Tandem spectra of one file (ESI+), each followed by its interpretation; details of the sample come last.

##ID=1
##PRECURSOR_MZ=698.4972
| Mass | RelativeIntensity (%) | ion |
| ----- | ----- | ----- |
| 119.0853 | 100 | C9H11+ |
| 120.0885 | 13 |  |
| 129.0546 | 5 | C6H9O3+ |
| 681.4720 | 24 | C42H65O7+ (NH3 lost) |
| 682.4730 | 14 |  |
-> C42H68NO7+; most likely C42H64O7 as [M+NH4]+. No structure assigned. It comes off at 20.0 min.
Candidates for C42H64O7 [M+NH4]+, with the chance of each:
- CCCCCCCCCCCCCCCCCC(=O)OCC(O)C1OC(c2ccc(C)c(C)c2)OC2COC(c3ccc(C)c(C)c3)OC21 (0.33)
- something else (0.67)

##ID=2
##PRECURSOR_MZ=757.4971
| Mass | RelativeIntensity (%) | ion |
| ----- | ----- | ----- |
| 95.0852 | 5 | C7H11+ |
| 119.0854 | 18 | C9H11+ |
| 164.0098 | 5 |  |
| 176.9913 | 6 |  |
| 195.0029 | 100 | C3H9NaO6P+ |
| 563.5032 | 4 |  |
| 757.4996 | 36 | C39H75NaO10P+ (precursor) |
-> Tentative composition C39H75NaO10P+. It comes off at 21.1 min.

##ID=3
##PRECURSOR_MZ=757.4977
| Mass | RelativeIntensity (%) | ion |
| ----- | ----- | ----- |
| 97.1001 | 4 |  |
| 120.9671 | 3 |  |
| 195.0032 | 100 | C3H9NaO6P+ |
| 757.4979 | 47 | C39H75NaO10P+ (precursor) |
-> C39H75NaO10P+; most likely C39H75O10P as [M+Na]+. No structure assigned. Likely class: Glycerophospholipids. A better scan would help confirm this. It comes off at 20.1 min.

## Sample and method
Sample origin: Burkholderia
Mass spectrometer: impact
Preparation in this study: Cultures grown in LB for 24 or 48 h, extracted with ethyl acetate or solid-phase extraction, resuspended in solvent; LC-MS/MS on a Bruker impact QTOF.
Sample metadata: time: 24 h; treatment: untreated control; extract: ethyl acetate; medium: LB; strain: Burkholderia cenocepacia C5424
Project: Burkholderia trimethoprim LB
